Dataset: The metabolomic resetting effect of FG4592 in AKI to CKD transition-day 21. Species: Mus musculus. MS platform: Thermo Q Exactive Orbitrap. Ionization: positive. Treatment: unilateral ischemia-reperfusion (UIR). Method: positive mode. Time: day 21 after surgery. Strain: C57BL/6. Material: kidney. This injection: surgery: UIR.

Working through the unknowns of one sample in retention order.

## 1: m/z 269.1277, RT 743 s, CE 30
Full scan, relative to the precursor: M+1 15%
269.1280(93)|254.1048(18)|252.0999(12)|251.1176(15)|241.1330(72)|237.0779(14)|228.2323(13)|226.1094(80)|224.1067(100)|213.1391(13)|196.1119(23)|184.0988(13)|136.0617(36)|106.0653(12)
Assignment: Ion C16H17N2O2+, likely [M+H]+ of C16H16N2O2; structure open. Confidence 0.84.
Annotated peaks: 106.0653: C7H8N+; 184.0988: C12H12N2+•; 196.1119: C14H14N+ loss of C2H3NO2; 213.1391: C14H17N2+ loss of C2O2; 224.1067: C15H14NO+ loss of CH3NO; 226.1094: C14H14N2O+•; 237.0779: C15H11NO2+•; 241.1330: C15H17N2O+ loss of CO; 251.1176: C16H15N2O+ loss of H2O; 254.1048: C15H14N2O2+•; 269.1280: precursor

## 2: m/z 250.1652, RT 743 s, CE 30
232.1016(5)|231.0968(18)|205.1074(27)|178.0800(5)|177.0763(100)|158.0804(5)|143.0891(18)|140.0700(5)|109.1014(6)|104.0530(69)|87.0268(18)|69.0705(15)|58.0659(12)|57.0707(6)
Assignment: Precursor loses C2H7N to 205.1074. Fragments with one fitting formula: 69.0705 C5H9+.

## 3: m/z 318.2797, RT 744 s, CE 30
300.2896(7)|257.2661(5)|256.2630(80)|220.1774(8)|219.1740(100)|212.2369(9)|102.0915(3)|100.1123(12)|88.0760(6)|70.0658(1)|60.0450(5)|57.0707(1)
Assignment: Formula candidates: C21H36NO+ 0.59. The first would be C21H35NO as [M+H]+. If C21H36NO+: fragment formulas: 219.1740 C15H23O+, 212.2369 C14H30N+, 100.1123 C6H14N+, 88.0760 C4H10NO+, 60.0450 C2H6NO+. The spectrum may be mixed.

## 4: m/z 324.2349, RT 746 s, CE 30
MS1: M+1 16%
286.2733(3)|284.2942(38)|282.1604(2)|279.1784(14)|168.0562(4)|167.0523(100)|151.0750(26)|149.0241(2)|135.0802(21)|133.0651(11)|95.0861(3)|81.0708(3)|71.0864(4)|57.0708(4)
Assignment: Precursor loses C2H7N to 279.1784. Fragments with one fitting formula: 135.0802 C9H11O+.

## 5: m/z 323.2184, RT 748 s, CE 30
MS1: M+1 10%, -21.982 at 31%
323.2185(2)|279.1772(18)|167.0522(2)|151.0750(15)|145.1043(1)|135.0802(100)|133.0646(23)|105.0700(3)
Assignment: Formula candidates: C17H32NaO4+ 0.39.

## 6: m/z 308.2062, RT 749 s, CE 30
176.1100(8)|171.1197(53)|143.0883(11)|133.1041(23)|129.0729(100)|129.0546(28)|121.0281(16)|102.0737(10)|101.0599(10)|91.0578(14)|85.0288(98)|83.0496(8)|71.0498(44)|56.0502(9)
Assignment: Fragments with one fitting formula: 101.0599 C5H9O2+, 85.0288 C4H5O2+, 83.0496 C5H7O+, 71.0498 C4H7O+.

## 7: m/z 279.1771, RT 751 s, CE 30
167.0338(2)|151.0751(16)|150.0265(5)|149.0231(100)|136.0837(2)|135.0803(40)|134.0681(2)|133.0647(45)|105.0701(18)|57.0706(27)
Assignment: Fragments with one fitting formula: 135.0803 C9H11O+, 105.0701 C8H9+. The spectrum may be mixed.

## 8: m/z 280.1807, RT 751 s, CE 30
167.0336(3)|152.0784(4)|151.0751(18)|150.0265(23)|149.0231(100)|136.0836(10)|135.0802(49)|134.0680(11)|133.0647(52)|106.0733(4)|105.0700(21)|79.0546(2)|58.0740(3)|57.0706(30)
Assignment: Fragments with one fitting formula: 105.0700 C8H9+.

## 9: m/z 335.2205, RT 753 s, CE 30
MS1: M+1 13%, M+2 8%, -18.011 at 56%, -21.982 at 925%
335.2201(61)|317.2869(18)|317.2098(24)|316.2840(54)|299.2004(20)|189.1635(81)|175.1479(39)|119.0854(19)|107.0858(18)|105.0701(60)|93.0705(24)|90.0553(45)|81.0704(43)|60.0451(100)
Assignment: Precursor loses 2 H2O to 299.2004, C6H10O4 to 189.1635. Fragments with one fitting formula: 119.0854 C9H11+, 107.0858 C8H11+, 105.0701 C8H9+, 93.0705 C7H9+, 90.0553 C3H8NO2+, 81.0704 C6H9+.

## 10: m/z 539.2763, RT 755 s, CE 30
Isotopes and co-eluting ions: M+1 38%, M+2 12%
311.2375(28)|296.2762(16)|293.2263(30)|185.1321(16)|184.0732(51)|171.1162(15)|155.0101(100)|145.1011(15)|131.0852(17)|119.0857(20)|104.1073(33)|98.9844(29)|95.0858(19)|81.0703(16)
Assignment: Fragments with one fitting formula: 145.1011 C11H13+, 131.0852 C10H11+, 119.0857 C9H11+, 104.1073 C5H14NO+, 95.0858 C7H11+, 81.0703 C6H9+. Commonly read as 104.1073 (choline), though other structures fit.

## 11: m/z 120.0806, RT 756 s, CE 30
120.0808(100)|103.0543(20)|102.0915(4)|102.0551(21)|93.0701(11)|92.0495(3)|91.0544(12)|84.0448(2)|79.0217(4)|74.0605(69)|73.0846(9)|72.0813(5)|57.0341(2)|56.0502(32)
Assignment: Composition C8H10N+; not identified further.

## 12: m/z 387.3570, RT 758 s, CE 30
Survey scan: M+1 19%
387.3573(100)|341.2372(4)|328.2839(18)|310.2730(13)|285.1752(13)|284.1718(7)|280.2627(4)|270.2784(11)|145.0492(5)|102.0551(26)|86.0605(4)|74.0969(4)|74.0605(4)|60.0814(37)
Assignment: Tentative composition C22H47N2O3+. Confidence 0.76.
Annotated peaks: 60.0814: C3H10N+; 74.0605: C3H8NO+; 74.0969: C4H12N+; 86.0605: C4H8NO+; 102.0551: C4H8NO2+; 328.2839: C19H38NO3+ loss of C3H9N; 387.3573: precursor

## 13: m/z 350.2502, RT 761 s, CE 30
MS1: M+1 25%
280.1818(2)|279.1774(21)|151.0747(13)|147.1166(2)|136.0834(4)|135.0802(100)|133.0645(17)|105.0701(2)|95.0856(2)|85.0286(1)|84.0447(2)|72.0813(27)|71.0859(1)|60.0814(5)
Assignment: Formula candidates: C21H36NOS+ 0.37. Fragments with one fitting formula: 135.0802 C9H11O+, 133.0645 C9H9O+, 72.0813 C4H10N+, 60.0814 C3H10N+.

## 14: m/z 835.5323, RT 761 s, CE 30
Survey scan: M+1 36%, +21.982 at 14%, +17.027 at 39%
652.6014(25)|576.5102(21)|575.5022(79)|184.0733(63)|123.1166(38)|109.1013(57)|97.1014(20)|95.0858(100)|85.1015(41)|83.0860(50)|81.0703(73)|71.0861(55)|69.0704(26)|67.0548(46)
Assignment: Fragments with one fitting formula: 123.1166 C9H15+, 109.1013 C8H13+, 97.1014 C7H13+, 95.0858 C7H11+, 85.1015 C6H13+, 83.0860 C6H11+, 81.0703 C6H9+, 71.0861 C5H11+, 69.0704 C5H9+, 67.0548 C5H7+.

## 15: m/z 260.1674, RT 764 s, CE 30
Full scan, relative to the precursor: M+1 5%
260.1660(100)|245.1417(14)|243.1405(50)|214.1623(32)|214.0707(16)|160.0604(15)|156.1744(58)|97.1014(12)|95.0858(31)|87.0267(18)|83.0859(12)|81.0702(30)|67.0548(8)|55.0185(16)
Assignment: Tentatively 2-nonyl-1,3-thiazolidine-4-carboxylic acid, CCCCCCCCCC1NC(C(=O)O)CS1 (C13H25NO2S, [M+H]+). Likely class: Carboxylic acids and derivatives. Confidence 0.54.
Chance of each structure for C13H25NO2S [M+H]+: 2-nonyl-1,3-thiazolidine-4-carboxylic acid, CCCCCCCCCC1NC(C(=O)O)CS1 (0.54); other (0.46)
Annotated peaks: 55.0185: C3H3O+; 67.0548: C5H7+; 81.0702: C6H9+; 83.0859: C6H11+; 87.0267: C4H7S+; 95.0858: C7H11+; 97.1014: C7H13+; 156.1744: C10H22N+; 214.1623: C12H24NS+ loss of CH2O2; 260.1660: precursor
